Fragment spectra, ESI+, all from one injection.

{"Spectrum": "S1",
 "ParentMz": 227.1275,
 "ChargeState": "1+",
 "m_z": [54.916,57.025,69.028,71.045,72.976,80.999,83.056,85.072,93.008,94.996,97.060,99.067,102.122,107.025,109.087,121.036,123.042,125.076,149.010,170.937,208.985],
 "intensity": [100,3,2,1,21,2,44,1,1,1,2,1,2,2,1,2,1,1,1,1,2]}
Composition C12H19O4+; not identified further. This scan alone may not settle the call. Some main peaks are unassigned, so the spectrum may be mixed. tR 3206 s.

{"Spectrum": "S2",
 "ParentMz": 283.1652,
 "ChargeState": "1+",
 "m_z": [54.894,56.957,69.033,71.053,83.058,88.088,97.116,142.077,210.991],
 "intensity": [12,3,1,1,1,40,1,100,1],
 "ann": ["","","","","","","","C11H10+•",""]}
Tentative composition C14H23N2O4+. tR 3208 s.

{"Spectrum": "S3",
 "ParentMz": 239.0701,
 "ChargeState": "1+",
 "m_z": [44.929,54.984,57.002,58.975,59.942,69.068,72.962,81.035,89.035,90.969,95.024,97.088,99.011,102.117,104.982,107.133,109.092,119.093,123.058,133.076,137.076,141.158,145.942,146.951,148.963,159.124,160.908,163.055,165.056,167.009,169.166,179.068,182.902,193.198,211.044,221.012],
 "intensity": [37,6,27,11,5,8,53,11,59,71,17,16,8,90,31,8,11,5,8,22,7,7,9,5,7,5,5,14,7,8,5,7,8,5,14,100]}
Formula: undetermined. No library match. tR 3207 s.

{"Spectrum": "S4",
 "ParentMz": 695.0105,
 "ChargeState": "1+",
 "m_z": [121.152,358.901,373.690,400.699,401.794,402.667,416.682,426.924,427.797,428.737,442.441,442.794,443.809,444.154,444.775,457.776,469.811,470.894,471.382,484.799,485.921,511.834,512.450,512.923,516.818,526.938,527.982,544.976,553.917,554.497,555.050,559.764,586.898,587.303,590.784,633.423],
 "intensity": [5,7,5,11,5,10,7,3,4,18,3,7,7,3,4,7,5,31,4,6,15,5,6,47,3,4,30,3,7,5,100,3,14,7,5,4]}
Likely inorganic or metal-containing ion. tR 3206 s.

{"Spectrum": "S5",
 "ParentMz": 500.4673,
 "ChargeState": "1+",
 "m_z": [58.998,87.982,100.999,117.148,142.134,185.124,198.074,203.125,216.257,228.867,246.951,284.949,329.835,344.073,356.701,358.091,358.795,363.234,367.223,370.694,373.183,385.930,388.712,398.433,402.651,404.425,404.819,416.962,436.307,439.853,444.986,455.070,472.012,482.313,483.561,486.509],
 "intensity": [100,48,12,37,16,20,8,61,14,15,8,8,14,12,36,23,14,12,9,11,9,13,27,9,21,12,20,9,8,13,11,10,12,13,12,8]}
Tentative composition C30H62NO4+. Some main peaks are unassigned, so the spectrum may be mixed. tR 3206 s.

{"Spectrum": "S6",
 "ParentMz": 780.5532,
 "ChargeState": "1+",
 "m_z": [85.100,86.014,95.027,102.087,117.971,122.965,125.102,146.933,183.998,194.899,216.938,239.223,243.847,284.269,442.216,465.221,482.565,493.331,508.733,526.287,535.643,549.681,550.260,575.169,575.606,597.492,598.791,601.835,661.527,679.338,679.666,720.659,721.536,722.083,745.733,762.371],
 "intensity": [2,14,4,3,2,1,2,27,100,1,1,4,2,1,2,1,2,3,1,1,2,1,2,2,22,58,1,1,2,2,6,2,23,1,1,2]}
Tentative composition C44H79NO8P+. Some main peaks are unassigned, so the spectrum may be mixed. tR 3206 s.

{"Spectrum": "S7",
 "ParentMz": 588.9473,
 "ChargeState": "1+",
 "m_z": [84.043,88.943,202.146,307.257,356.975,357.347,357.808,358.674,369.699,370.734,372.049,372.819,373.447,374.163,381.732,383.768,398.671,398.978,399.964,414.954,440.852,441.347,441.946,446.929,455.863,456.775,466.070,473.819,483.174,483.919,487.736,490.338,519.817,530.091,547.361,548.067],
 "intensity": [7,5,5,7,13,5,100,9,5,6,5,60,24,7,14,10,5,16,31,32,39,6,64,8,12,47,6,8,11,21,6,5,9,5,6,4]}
Likely inorganic or metal-containing ion. tR 3207 s.

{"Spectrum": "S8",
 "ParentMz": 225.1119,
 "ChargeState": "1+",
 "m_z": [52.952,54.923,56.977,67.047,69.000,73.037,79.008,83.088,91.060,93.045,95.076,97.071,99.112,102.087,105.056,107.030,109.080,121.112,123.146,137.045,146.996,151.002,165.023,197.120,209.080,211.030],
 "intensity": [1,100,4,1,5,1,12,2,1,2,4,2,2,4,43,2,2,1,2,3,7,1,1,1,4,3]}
Composition C12H17O4+; not identified further. This scan alone may not settle the call. tR 3206 s.

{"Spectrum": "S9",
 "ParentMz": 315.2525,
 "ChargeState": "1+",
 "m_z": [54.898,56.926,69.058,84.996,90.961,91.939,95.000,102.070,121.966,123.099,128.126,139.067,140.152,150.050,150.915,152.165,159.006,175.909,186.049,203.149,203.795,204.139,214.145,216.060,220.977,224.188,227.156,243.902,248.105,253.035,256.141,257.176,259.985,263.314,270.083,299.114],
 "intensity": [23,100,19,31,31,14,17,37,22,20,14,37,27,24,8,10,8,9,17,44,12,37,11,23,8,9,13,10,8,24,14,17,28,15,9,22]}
Tentative composition C18H35O4+. This scan alone may not settle the call. Some main peaks are unassigned, so the spectrum may be mixed. tR 3208 s.

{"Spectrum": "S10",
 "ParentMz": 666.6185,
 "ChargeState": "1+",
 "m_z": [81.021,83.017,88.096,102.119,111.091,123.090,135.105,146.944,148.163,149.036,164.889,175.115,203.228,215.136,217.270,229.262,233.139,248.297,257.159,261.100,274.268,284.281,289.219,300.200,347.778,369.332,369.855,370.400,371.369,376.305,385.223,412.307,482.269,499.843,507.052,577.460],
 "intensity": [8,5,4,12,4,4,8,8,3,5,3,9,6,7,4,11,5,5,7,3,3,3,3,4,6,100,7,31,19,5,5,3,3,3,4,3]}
Tentative composition C45H80NO2+. This scan alone may not settle the call. Some main peaks are unassigned, so the spectrum may be mixed. tR 3206 s.

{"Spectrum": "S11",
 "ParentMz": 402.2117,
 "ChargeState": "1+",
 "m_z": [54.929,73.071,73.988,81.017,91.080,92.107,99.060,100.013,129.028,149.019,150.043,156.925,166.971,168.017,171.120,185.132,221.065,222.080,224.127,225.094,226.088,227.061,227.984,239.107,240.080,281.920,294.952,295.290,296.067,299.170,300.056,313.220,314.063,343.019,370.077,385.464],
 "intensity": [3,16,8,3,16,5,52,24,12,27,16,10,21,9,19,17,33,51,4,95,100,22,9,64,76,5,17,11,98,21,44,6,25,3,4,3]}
Likely siloxane background ion. This scan alone may not settle the call. tR 3207 s.

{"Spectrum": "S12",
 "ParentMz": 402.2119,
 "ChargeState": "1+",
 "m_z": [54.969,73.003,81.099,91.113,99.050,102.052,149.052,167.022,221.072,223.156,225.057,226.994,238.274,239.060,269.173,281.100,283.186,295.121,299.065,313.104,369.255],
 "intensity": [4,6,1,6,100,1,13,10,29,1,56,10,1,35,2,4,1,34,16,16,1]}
Likely siloxane background ion. This scan alone may not settle the call. tR 3206 s.

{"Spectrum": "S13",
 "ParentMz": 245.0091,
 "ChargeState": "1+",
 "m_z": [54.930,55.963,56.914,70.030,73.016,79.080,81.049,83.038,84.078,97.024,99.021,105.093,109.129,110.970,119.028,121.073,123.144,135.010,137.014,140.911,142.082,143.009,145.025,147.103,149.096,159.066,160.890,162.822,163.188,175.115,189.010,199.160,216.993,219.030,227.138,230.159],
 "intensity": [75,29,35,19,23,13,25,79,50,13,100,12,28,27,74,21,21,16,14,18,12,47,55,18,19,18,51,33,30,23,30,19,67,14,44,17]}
Formula: undetermined. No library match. tR 3205 s.

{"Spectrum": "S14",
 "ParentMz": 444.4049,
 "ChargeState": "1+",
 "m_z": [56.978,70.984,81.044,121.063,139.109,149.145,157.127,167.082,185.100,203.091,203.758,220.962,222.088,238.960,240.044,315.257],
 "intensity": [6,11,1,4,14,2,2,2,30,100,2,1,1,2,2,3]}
Composition C26H54NO4+; not identified further. This scan alone may not settle the call. Some main peaks are unassigned, so the spectrum may be mixed. tR 3208 s.

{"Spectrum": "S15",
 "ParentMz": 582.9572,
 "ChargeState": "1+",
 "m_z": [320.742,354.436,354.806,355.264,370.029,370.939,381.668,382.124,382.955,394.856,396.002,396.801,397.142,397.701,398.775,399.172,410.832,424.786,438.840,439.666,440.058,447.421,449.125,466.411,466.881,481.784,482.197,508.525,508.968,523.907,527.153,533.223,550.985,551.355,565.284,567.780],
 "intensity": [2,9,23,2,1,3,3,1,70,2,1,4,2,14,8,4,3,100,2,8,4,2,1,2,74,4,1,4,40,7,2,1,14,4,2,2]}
Likely inorganic or metal-containing ion. tR 3207 s.

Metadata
Organism or sample type: Homo sapiens
Instrument: Orbitrap Eclipse
Sample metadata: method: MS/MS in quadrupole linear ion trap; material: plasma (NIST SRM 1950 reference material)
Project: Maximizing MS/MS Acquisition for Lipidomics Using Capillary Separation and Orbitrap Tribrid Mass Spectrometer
